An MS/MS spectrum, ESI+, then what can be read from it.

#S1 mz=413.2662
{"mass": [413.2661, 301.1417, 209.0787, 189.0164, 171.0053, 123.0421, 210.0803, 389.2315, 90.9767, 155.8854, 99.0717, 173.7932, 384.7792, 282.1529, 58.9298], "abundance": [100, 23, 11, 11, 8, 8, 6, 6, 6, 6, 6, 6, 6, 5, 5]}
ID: [M+Na]+ of C24H38O4; a weak lead is Diisooctyl phthalate, CC(C)CCCCCOC(=O)c1ccccc1C(=O)OCCCCCC(C)C or something close to it. Class: Benzene and substituted derivatives. RT = 450 s.
Structure candidates for C24H38O4 [M+Na]+, most likely first: Dioctyl Phthalate, CCCCCCCCOC(=O)c1ccccc1C(=O)OCCCCCCCC (0.29) | Diisooctyl phthalate, CC(C)CCCCCOC(=O)c1ccccc1C(=O)OCCCCCC(C)C (0.21) | CCCCCCC(C)OC(=O)c1ccccc1C(=O)OC(C)CCCCCC (0.06) | 2-hexadecoxycarbonylbenzoic acid, CCCCCCCCCCCCCCCCOC(=O)c1ccccc1C(=O)O (0.04) | not listed (0.40)
Annotated peaks: 413.2661: precursor | 301.1417: C16H22NaO4+ | 209.0787: C9H14NaO4+ | 189.0164: C8H6NaO4+ | 123.0421: C5H8NaO2+

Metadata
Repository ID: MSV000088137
